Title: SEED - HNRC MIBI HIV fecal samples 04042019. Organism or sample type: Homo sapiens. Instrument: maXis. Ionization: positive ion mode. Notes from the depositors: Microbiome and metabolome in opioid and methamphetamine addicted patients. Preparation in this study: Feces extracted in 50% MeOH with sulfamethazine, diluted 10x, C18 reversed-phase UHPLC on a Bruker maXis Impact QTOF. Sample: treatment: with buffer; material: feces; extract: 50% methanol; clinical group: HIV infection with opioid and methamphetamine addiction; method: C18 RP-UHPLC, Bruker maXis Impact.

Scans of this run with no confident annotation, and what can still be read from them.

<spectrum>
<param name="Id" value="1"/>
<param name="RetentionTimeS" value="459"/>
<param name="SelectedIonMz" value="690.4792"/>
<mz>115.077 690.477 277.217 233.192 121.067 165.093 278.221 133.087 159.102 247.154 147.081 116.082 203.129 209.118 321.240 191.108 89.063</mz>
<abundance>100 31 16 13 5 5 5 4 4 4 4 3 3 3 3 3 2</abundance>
<label>"C6H11O2+" "C36H68NO11+ (precursor)" "C18H29O2+" "C16H25O+" "C8H9O+" "C10H13O2+" "" "C6H13O3+" "C8H15O3+" "C12H23O5+" "" "" "" "" "" "" ""</label>
</spectrum>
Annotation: Tentatively CCCCCCCCc1ccc(OCCOCCOCCOCCOCCOCCOCCOCCOCCOC(=O)CCC)cc1 (C36H64O11, [M+NH4]+). Confidence 0.61.
Structure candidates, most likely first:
- CCCCCCCCc1ccc(OCCOCCOCCOCCOCCOCCOCCOCCOCCOC(=O)CCC)cc1 as [M+NH4]+, p=0.61
- C=COCCOCCOCCOCCOCCOCCOCCOCCOCCOCCOc1ccc(CCCCCCCC)cc1 as [M+NH4]+, p=0.06
- CCCCCCCCc1ccc(OCCOCCOCCOCCOCCOCCOCCOCCOCCOCCOCCN)cc1 as [M+H]+, p=0.05
- not listed, p=0.28

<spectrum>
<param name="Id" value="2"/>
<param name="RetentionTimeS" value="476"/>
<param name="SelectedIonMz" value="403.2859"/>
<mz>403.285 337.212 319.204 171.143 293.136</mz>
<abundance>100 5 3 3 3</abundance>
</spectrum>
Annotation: Best ion formula, uncertain: C25H39O4+.

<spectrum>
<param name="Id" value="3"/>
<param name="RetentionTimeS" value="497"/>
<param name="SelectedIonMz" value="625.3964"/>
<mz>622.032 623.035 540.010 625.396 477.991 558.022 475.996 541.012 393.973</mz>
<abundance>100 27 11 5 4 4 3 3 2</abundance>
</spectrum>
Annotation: Best ion formula, uncertain: C32H58NaO10+. This ion alone may not settle the call. Some main peaks are unassigned, so the spectrum may be mixed.

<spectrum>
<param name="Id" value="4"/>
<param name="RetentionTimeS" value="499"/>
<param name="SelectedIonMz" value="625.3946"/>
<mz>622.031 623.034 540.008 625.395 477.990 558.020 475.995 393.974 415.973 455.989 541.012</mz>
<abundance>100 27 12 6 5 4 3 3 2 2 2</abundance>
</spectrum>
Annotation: The ion is C32H58NaO10+. This ion alone may not settle the call. Some main peaks are unassigned, so the spectrum may be mixed.

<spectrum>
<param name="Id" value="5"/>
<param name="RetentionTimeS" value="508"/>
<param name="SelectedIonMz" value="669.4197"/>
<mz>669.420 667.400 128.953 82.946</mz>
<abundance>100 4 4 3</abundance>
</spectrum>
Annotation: Best ion formula, uncertain: C34H62NaO11+. This ion alone may not settle the call.

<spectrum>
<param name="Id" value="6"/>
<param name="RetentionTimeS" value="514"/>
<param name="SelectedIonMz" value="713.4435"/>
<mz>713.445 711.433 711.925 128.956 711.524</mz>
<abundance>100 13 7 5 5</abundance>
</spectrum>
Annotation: Best ion formula, uncertain: C36H66NaO12+. This ion alone may not settle the call.

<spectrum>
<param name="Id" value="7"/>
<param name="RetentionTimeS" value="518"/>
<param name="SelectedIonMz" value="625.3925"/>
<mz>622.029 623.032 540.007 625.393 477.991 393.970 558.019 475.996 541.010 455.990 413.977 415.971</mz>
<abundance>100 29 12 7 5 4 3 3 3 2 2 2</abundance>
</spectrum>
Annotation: Best ion formula, uncertain: C32H58NaO10+. This ion alone may not settle the call. Some main peaks are unassigned, so the spectrum may be mixed.

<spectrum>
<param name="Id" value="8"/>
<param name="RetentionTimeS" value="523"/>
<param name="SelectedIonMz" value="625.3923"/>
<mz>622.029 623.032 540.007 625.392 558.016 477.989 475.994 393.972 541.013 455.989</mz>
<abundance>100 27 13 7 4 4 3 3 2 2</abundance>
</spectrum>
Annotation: Best ion formula, uncertain: C32H58NaO10+. This ion alone may not settle the call. Some main peaks are unassigned, so the spectrum may be mixed.

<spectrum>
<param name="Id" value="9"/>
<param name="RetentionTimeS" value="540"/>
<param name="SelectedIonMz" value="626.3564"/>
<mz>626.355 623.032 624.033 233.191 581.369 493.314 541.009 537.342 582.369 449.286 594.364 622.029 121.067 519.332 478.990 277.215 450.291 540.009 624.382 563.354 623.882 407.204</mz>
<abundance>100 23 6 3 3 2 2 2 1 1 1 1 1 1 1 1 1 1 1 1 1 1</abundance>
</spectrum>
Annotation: Best ion formula, uncertain: C32H52NO11+. This scan alone may not settle the call.

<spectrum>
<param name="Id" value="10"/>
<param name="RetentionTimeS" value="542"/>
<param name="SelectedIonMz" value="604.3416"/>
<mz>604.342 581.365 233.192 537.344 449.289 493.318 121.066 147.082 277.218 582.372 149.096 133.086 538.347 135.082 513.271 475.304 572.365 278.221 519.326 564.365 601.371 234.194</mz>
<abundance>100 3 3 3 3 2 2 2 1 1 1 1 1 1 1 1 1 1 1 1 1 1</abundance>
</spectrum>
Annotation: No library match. No formula scored well. Neutral losses: C5H7NO3 to 475.304. Low-mass fragments fit 135.082 C9H11O+.

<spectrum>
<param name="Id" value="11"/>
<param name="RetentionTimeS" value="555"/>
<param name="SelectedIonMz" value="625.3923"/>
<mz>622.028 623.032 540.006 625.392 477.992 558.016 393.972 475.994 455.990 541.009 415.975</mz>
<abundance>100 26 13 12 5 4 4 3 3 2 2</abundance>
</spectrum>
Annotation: Best ion formula, uncertain: C32H58NaO10+. This ion alone may not settle the call. Some main peaks are unassigned, so the spectrum may be mixed.

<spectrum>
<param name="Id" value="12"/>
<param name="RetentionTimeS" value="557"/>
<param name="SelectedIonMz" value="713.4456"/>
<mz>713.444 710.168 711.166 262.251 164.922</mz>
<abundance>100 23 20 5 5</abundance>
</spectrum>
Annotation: Best ion formula, uncertain: C36H66NaO12+. This ion alone may not settle the call.

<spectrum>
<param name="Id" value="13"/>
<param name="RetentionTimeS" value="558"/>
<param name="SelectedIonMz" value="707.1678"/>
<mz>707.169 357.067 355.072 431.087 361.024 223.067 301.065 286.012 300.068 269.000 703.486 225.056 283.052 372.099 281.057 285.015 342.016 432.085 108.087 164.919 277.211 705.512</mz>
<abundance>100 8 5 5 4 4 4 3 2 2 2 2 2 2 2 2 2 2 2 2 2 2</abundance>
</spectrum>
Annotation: Reads as siloxane background ion. This scan alone may not settle the call. Confidence 0.93.

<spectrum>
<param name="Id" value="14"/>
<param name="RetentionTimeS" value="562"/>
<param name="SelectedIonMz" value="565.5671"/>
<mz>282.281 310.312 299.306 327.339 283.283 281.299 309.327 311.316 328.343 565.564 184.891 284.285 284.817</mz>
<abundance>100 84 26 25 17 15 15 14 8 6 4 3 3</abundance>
<label>"C18H36NO+" "C20H40NO+" "C18H39N2O+" "C20H43N2O+" "" "C18H37N2+" "C20H41N2+" "" "" "" "" "" ""</label>
</spectrum>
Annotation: Likely N-[2-(hexadecanoylamino)ethyl]octadecanamide, CCCCCCCCCCCCCCCCCC(=O)NCCNC(=O)CCCCCCCCCCCCCCC or a close isomer (C36H72N2O2, [M+H]+). Class: Fatty Acyls. Confidence 0.73.
Structure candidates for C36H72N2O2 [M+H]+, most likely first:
- N-[2-(hexadecanoylamino)ethyl]octadecanamide, CCCCCCCCCCCCCCCCCC(=O)NCCNC(=O)CCCCCCCCCCCCCCC, p=0.73
- not listed, p=0.27

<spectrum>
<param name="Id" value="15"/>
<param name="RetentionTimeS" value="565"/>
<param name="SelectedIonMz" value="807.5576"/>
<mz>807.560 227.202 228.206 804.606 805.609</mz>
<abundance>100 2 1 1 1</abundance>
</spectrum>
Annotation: Best ion formula, uncertain: C44H80NaO11+. This ion alone may not settle the call.

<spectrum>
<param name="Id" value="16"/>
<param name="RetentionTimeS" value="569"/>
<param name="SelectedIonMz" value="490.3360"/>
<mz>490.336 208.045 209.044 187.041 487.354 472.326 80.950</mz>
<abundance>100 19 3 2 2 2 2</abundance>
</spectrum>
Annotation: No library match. Candidate ion formulas, none certain: C23H49NNaO8+, score 0.57; C29H48NO3S+, score 0.43. If right, neutral C23H49NO8, [M+Na]+. Assuming C23H49NNaO8+: assigned ions: 472.326 C23H47NNaO7+, 208.045 C4H11NNaO7+.

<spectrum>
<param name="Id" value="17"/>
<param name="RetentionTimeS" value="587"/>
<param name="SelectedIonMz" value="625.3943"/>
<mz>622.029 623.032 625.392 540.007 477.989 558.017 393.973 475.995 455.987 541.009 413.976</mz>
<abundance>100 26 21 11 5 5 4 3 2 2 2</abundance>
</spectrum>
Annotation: Best ion formula, uncertain: C32H58NaO10+. This ion alone may not settle the call. Some main peaks are unassigned, so the spectrum may be mixed.

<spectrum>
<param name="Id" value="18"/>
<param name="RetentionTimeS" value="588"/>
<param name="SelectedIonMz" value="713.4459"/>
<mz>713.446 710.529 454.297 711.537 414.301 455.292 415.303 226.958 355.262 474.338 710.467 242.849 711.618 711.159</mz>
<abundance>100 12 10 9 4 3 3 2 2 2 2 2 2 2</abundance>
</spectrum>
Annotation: Best ion formula, uncertain: C36H66NaO12+. This ion alone may not settle the call.

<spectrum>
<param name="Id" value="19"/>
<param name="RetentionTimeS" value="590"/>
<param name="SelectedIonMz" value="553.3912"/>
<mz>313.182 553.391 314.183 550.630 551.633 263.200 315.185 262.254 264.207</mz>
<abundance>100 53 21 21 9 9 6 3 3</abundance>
<label>"C15H30NaO3S+" "C30H58NaO5S+ (precursor)" "" "" "" "C15H28NaO2+" "" "" ""</label>
</spectrum>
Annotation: Best ion formula, uncertain: C30H58NaO5S+. Confidence 0.71.
Structure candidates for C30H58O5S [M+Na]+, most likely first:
- Didodecyl 3,3'-sulphinylbispropionate, CCCCCCCCCCCCOC(=O)CC[S+]([O-])CCC(=O)OCCCCCCCCCCCC, p=0.37
- not listed, p=0.63

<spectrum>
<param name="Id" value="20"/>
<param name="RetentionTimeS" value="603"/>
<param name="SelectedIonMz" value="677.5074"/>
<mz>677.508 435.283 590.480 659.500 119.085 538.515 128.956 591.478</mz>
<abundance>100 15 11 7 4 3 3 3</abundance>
<label>"C37H70N2NaO7+ (precursor)" "" "" "C37H68N2NaO6+ (H2O lost)" "" "" "" ""</label>
</spectrum>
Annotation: C37H70N2NaO7+; most likely C37H70N2O7 as [M+Na]+. No structure assigned. Class: Carboxylic acids and derivatives. This scan alone may not settle the call. Confidence 0.91.
Structure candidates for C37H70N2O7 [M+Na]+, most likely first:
- CC(C)CCCCCCCCCCCC(=O)OC(CCCCCCCCCCCC(C)C)CC(=O)NCC(=O)NC(CO)C(=O)O, p=0.43
- NAGlySer 15:0/17:0, CCCCCCCCCCCCCCC(=O)OC(CCCCCCCC)CCCCCCCC(=O)NCC(=O)NC(CO)C(=O)O, p=0.06
- CCCC(C)CCCCCCCCCC(CC(=O)NCC(=O)NC(CO)C(=O)O)OC(=O)CCCCCCCCCCCC(C)C, p=0.04
- not listed, p=0.47

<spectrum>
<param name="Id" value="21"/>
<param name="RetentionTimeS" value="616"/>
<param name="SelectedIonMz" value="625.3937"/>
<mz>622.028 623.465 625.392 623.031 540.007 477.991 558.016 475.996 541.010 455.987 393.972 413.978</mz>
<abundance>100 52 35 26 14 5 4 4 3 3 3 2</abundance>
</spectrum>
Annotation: Best ion formula, uncertain: C32H58NaO10+. This ion alone may not settle the call. Some main peaks are unassigned, so the spectrum may be mixed.

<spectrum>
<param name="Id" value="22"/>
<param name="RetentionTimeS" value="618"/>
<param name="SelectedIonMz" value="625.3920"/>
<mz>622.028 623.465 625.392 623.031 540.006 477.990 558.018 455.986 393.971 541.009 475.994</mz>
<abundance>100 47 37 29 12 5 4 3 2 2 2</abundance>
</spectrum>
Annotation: Best ion formula, uncertain: C32H58NaO10+. This ion alone may not settle the call. Some main peaks are unassigned, so the spectrum may be mixed.
